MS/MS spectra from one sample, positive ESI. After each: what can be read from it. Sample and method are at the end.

{"Id": "F1", "Precursor": 468.3902, "Z": "1+", "mzs": [57.070,69.070,89.060,109.101,123.080,123.117,133.086,177.112,283.176,294.077,350.810], "intensities": [133,79,999,84,121,90,354,166,649,92,76], "assignment": ["C4H9+","C5H9+","","C8H13+","C8H11O+","C9H15+","","","C12H27O7+","",""]}
ID: C24H54NO7+; most likely C24H50O7 as [M+NH4]+. No structure assigned. It comes off at 5.4 min.
Possible structures for C24H50O7 [M+NH4]+ (probability): Hexaethylene glycol monododecyl ether, CCCCCCCCCCCCOCCOCCOCCOCCOCCOCCO: 0.15; CCCCCCCCCCC(C)OCCOCCOCCOCCOCCOCCO (in silico): 0.05; CCCCCCCC(CCCC)OCCOCCOCCOCCOCCOCCO: 0.04; something else: 0.76

{"Id": "F2", "Precursor": 297.2907, "Z": "1+", "mzs": [57.070,61.040,69.070,71.086,73.040,74.060,81.070,83.086,95.086,97.101,109.101,111.117,121.101,297.290], "intensities": [285,127,356,132,999,242,319,341,269,212,266,137,303,895], "assignment": ["C4H9+","","C5H9+","C5H11+","C2H5N2O+","C3H8NO+","C6H9+","C6H11+","C7H11+","C7H13+","C8H13+","C8H15+","C9H13+","C18H37N2O+ precursor"]}
ID: Tentatively [(Z)-heptadec-8-enyl]urea, CCCCCCCCC=CCCCCCCCNC(N)=O or a related isomer (C18H36N2O, [M+H]+). It comes off at 4.9 min.
Possible structures for C18H36N2O [M+H]+ (probability): [(Z)-heptadec-8-enyl]urea, CCCCCCCCC=CCCCCCCCNC(N)=O: 0.65; something else: 0.35

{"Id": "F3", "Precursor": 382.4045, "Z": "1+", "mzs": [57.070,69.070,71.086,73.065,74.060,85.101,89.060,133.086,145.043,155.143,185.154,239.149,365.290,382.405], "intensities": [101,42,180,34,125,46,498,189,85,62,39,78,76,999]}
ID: Tentative composition C25H52NO+. The call may need more than this one scan. It comes off at 4.8 min.

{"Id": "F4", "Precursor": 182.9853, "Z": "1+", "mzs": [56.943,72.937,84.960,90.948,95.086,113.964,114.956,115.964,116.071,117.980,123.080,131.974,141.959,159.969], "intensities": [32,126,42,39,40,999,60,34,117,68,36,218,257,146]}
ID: Reads as inorganic or metal-containing ion. It comes off at 5.4 min.

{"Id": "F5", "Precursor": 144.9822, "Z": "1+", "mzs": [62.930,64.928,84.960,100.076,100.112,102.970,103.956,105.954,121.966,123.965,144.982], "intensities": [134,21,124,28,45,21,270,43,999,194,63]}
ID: Reads as inorganic or metal-containing ion. It comes off at 5.2 min.

{"Id": "F6", "Precursor": 482.4063, "Z": "1+", "mzs": [89.060,97.965,122.895,133.086,174.829,177.112,224.159,238.053,277.920,283.176,401.145,414.160,428.116,452.173], "intensities": [999,70,65,375,68,138,69,66,68,253,68,72,85,69], "assignment": ["","","","","","","","","","C12H27O7+","","","",""]}
ID: C25H56NO7+; most likely C25H52O7 as [M+NH4]+. No structure assigned. Class: Organooxygen compounds. A better scan would help confirm this. It comes off at 4.9 min.
Possible structures for C25H52O7 [M+NH4]+ (probability): CCCCCCCCCCCCCOCCOCCOCCOCCOCCOCCO: 0.27; CCCCCCCCCCCC(C)OCCOCCOCCOCCOCCOCCO (in silico): 0.03; something else: 0.70

{"Id": "F7", "Precursor": 298.3107, "Z": "1+", "mzs": [57.070,60.045,69.070,71.086,74.060,81.070,83.086,89.060,95.086,97.101,103.039,109.101,123.117,298.311], "intensities": [154,74,161,78,168,103,183,69,138,77,75,173,165,999], "assignment": ["C4H9+","C2H6NO+","C5H9+","C5H11+","C3H8NO+","C6H9+","C6H11+","","C7H11+","C7H13+","","C8H13+","C9H15+","C19H40NO+ precursor"]}
ID: C19H40NO+; most likely C19H39NO as [M+H]+. No structure assigned. It comes off at 5.4 min.

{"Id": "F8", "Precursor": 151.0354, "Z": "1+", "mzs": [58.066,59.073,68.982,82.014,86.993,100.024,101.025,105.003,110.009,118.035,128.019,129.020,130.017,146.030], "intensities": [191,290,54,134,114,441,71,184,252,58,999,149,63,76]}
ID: Formula: undetermined. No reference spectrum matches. It comes off at 5.2 min.

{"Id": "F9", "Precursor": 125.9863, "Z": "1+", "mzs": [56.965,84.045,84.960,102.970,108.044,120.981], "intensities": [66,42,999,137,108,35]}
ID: Reads as calcium adduct ion (CaC3H4NO2+). It comes off at 5.3 min.

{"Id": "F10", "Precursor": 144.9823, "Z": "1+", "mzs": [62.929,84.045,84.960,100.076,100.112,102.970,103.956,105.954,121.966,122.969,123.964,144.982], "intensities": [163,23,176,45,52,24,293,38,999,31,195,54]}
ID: Reads as inorganic or metal-containing ion. It comes off at 4.9 min.

{"Id": "F11", "Precursor": 604.3848, "Z": "1+", "mzs": [87.044,121.065,163.076,177.128,178.131,207.102,208.105,219.138,263.164,264.168], "intensities": [426,167,120,999,130,469,52,63,429,68], "assignment": ["C4H7O2+","C8H9O+","C10H11O2+","C12H17O+ (*Cc1cc(C)c(O)c(C(C)(C)C)c1)","","C12H15O3+","","C14H19O2+ (*C(=O)CCc1cc(C)c(O)c(C(C)(C)C)c1)","C16H23O3+ (*CCOC(=O)CCc1cc(C)c(O)c(C(C)(C)C)c1)",""]}
ID: Likely Cc1cc(CCC(=O)OCCOCCOCCOC(=O)CCc2cc(C)c(O)c(C(C)(C)C)c2)cc(C(C)(C)C)c1O (C34H50O8, [M+NH4]+). It comes off at 5.1 min.
Possible structures for C34H50O8 [M+NH4]+ (probability): Cc1cc(CCC(=O)OCCOCCOCCOC(=O)CCc2cc(C)c(O)c(C(C)(C)C)c2)cc(C(C)(C)C)c1O: 0.85; something else: 0.15

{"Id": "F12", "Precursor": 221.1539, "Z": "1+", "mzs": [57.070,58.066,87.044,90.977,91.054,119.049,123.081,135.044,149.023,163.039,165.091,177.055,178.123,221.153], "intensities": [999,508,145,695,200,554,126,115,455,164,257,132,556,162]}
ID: Likely 2,6-Di-tert-butyl-1,4-benzoquinone, CC(C)(C)C1=CC(=O)C=C(C(C)(C)C)C1=O (C14H20O2, [M+H]+). It comes off at 5.0 min.

{"Id": "F13", "Precursor": 298.3108, "Z": "1+", "mzs": [57.070,69.070,71.086,73.040,74.060,81.070,83.086,87.044,89.060,95.086,97.101,109.101,265.216,298.311], "intensities": [131,164,78,332,130,99,134,79,98,138,126,117,150,999], "assignment": ["C4H9+","C5H9+","C5H11+","","C3H8NO+","C6H9+","C6H11+","","","C7H11+","C7H13+","C8H13+","","C19H40NO+ precursor"]}
ID: Tentative composition C19H40NO+. The call may need more than this one scan. It comes off at 5.0 min.

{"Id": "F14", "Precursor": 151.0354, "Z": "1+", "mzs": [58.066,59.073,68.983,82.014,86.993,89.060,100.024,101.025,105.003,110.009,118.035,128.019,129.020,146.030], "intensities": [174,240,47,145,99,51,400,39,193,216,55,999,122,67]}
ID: Reads as magnesium adduct ion (MgC5H7N2O2+). A better scan would help confirm this. It comes off at 5.1 min.

{"Id": "F15", "Precursor": 482.4060, "Z": "1+", "mzs": [89.060,133.086,177.112,195.123,223.065,239.149,283.061,283.175,284.178,286.924,293.948,407.351,408.881,431.231], "intensities": [999,759,164,85,89,102,75,777,98,76,72,81,84,78], "assignment": ["","","","C8H19O5+","","C10H23O6+","","C12H27O7+","","","","","",""]}
ID: C25H56NO7+; most likely C25H52O7 as [M+NH4]+. No structure assigned. It comes off at 5.3 min.
Possible structures for C25H52O7 [M+NH4]+ (probability): CCCCCCCCCCCCCOCCOCCOCCOCCOCCOCCO: 0.28; CCCCCCCCCCCC(C)OCCOCCOCCOCCOCCOCCO (in silico): 0.06; something else: 0.66

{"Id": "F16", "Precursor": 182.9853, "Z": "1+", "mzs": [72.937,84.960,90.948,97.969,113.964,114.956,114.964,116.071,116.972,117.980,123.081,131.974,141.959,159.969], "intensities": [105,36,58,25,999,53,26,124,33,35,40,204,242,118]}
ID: Reads as inorganic or metal-containing ion. It comes off at 5.1 min.

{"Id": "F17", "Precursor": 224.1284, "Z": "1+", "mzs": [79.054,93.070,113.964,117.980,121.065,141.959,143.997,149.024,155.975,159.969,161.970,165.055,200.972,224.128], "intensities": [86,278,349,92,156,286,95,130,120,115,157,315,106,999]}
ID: Tentative composition C12H18NO3+. It comes off at 5.3 min.

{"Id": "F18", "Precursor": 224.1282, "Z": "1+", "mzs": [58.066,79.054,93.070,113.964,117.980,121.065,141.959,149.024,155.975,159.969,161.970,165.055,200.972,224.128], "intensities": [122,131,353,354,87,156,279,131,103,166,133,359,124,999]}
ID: Composition C12H18NO3+; not identified further. It comes off at 5.0 min.

{"Id": "F19", "Precursor": 604.3845, "Z": "1+", "mzs": [87.044,89.060,121.065,163.076,177.128,178.131,207.102,208.105,219.138,220.141,263.164,264.168], "intensities": [437,26,159,105,999,117,530,59,49,20,484,81], "assignment": ["C4H7O2+","","C8H9O+","C10H11O2+","C12H17O+ (*Cc1cc(C)c(O)c(C(C)(C)C)c1)","","C12H15O3+","","C14H19O2+ (*C(=O)CCc1cc(C)c(O)c(C(C)(C)C)c1)","","C16H23O3+ (*CCOC(=O)CCc1cc(C)c(O)c(C(C)(C)C)c1)",""]}
ID: Likely Cc1cc(CCC(=O)OCCOCCOCCOC(=O)CCc2cc(C)c(O)c(C(C)(C)C)c2)cc(C(C)(C)C)c1O (C34H50O8, [M+NH4]+). Class: Benzene and substituted derivatives. It comes off at 4.9 min.
Possible structures for C34H50O8 [M+NH4]+ (probability): Cc1cc(CCC(=O)OCCOCCOCCOC(=O)CCc2cc(C)c(O)c(C(C)(C)C)c2)cc(C(C)(C)C)c1O: 0.85; something else: 0.15

{"Id": "F20", "Precursor": 326.3421, "Z": "1+", "mzs": [57.070,60.045,69.070,71.086,74.060,83.086,95.086,98.984,109.101,123.117,149.133,151.148,284.331,326.342], "intensities": [25,26,24,17,110,18,25,17,61,25,14,15,27,999], "assignment": ["C4H9+","C2H6NO+","C5H9+","C5H11+","C3H8NO+","C6H11+","C7H11+","","C8H13+","C9H15+","C11H17+","C11H19+","C19H42N+ (C2H2O lost)","C21H44NO+ precursor"]}
ID: C21H44NO+; most likely C21H43NO as [M+H]+. No structure assigned. It comes off at 5.4 min.

{"Id": "F21", "Precursor": 438.3789, "Z": "1+", "mzs": [57.070,71.086,85.101,89.060,95.086,133.086,151.097,155.166,177.112,239.149,240.153,283.175,403.342,410.750], "intensities": [75,89,120,999,40,694,55,36,129,507,61,127,37,37], "assignment": ["C4H9+","C5H11+","C6H13+","","","","C6H15O4+","","","C10H23O6+","","","",""]}
ID: C23H52NO6+; most likely C23H48O6 as [M+NH4]+. No structure assigned. It comes off at 5.2 min.
Possible structures for C23H48O6 [M+NH4]+ (probability): 2-[2-[2-[2-(2-tridecoxyethoxy)ethoxy]ethoxy]ethoxy]ethanol, CCCCCCCCCCCCCOCCOCCOCCOCCOCCO: 0.20; CCCCCCCCCCCC(C)OCCOCCOCCOCCOCCO (in silico): 0.11; something else: 0.69

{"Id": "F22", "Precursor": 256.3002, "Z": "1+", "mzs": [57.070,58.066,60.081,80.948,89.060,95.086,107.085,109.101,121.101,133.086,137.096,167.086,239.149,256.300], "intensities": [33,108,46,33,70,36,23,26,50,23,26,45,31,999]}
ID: Composition C17H38N+; not identified further. It comes off at 4.8 min.

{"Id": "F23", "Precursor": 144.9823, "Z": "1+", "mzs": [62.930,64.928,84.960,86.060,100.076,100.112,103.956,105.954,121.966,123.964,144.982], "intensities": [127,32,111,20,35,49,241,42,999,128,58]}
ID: Reads as inorganic or metal-containing ion. It comes off at 5.4 min.

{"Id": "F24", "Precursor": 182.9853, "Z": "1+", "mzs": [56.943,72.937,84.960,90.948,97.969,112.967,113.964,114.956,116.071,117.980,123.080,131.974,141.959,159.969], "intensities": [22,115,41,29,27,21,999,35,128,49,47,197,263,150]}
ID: Reads as inorganic or metal-containing ion. It comes off at 4.8 min.

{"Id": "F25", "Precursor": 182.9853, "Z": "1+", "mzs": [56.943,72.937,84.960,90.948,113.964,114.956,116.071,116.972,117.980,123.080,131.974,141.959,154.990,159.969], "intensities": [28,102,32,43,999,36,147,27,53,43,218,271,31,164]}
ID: Reads as inorganic or metal-containing ion. It comes off at 5.0 min.

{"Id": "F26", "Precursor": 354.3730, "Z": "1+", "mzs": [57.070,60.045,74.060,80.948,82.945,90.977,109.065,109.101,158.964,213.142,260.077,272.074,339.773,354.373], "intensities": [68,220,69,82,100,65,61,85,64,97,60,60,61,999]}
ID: Fragments with one fitting formula: 109.101 C8H13+, 109.065 C7H9O+, 74.060 C3H8NO+, 60.045 C2H6NO+, 57.070 C4H9+. Formula: undetermined. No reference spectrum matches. It comes off at 5.0 min.

{"Id": "F27", "Precursor": 382.4046, "Z": "1+", "mzs": [57.070,69.070,71.086,74.060,89.060,103.039,109.101,123.117,129.048,145.043,155.143,185.154,340.394,382.405], "intensities": [24,19,11,122,13,13,24,21,20,21,31,23,12,999], "assignment": ["C4H9+","C5H9+","C5H11+","C3H8NO+","","","C8H13+","C9H15+","","","C10H19O+","","C23H50N+ (C2H2O lost)","C25H52NO+ precursor"]}
ID: C25H52NO+; most likely C25H51NO as [M+H]+. No structure assigned. It comes off at 5.2 min.

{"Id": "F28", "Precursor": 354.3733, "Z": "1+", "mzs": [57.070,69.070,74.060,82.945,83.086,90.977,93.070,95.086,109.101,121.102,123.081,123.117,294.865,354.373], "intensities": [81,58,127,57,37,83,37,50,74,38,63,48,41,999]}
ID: Fragments with one fitting formula: 123.117 C9H15+, 123.081 C8H11O+, 121.102 C9H13+, 109.101 C8H13+, 95.086 C7H11+, 93.070 C7H9+, 83.086 C6H11+, 74.060 C3H8NO+, 69.070 C5H9+, 57.070 C4H9+. Formula: undetermined. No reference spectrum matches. It comes off at 5.1 min.

{"Id": "F29", "Precursor": 326.3420, "Z": "1+", "mzs": [57.070,60.045,69.070,71.086,74.060,81.070,95.085,98.984,153.070,179.085,180.089,233.036,284.332,326.342], "intensities": [27,17,17,22,167,19,29,33,18,20,26,37,29,999], "assignment": ["C4H9+","C2H6NO+","C5H9+","C5H11+","C3H8NO+","C6H9+","C7H11+","","","","","","C19H42N+ (C2H2O lost)","C21H44NO+ precursor"]}
ID: Tentative composition C21H44NO+. It comes off at 5.2 min.

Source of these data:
Mass spectrometer: Q Exactive
Study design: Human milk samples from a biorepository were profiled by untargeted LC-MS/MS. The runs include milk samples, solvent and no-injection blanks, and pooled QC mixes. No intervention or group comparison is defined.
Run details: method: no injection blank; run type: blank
